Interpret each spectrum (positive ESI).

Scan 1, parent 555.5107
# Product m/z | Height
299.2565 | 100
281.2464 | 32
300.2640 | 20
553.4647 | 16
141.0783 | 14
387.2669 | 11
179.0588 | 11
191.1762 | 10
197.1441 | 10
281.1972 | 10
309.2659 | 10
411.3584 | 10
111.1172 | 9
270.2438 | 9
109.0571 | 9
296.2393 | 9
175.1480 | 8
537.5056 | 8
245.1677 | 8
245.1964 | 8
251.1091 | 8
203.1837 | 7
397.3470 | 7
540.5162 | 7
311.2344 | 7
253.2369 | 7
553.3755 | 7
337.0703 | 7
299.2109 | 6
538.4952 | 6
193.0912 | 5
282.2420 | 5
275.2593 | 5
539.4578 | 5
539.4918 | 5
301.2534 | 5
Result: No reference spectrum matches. Tentative formulas, best first: C33H67N2O4+ (score 0.14, explains 78%). By mass alone: 111.1172 C8H15+. RT = 562 s

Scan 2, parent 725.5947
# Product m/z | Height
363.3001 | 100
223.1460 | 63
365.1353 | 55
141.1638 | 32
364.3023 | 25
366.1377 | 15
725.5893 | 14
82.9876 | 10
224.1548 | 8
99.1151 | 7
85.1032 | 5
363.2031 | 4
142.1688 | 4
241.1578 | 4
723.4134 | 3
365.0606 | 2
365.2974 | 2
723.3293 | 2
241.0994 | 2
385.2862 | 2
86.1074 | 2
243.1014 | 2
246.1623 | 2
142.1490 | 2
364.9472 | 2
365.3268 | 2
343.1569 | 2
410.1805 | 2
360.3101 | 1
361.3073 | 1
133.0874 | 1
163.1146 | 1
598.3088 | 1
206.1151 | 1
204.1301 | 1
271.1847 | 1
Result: Possibly a dimer of the ion at 363.3001. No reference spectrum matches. Formula: undetermined. By mass alone: 141.1638 C10H21+, 99.1151 C7H15+. RT = 491 s

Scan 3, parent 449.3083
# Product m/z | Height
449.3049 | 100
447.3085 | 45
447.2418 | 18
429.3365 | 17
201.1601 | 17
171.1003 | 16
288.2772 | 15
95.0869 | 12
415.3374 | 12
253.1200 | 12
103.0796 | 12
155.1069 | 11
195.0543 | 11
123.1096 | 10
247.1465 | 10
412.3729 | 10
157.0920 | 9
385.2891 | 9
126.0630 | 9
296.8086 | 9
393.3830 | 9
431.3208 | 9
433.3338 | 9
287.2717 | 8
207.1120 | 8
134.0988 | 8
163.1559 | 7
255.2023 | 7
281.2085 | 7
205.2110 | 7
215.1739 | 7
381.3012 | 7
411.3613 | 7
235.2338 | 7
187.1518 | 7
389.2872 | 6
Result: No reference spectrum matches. Formula: undetermined. Neutral losses: C2H4O2 to 389.2872. By mass alone: 163.1559 C6H19N4O+, 95.0869 C7H11+. RT = 434 s

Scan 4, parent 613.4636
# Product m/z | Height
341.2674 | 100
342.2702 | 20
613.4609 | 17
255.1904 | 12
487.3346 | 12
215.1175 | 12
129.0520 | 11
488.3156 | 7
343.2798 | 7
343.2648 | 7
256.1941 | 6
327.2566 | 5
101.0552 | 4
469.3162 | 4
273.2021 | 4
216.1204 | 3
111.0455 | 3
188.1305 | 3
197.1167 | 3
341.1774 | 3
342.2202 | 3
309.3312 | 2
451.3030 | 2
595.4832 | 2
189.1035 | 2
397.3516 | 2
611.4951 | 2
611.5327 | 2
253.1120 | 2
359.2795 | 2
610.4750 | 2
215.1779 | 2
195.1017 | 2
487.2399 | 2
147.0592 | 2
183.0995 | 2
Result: Tentative composition C35H65O8+. Another ion of the same compound would help confirm this. Confidence 0.51. RT = 539 s

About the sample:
Organism or sample type: Homo sapiens
Instrument: maXis
Preparation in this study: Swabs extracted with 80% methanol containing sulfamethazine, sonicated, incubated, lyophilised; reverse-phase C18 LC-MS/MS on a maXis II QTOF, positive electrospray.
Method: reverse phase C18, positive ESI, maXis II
Treatment: decomposition of donor body outdoors
Material: skin swab
Clinical group: deceased
Extract: 80% methanol
Title: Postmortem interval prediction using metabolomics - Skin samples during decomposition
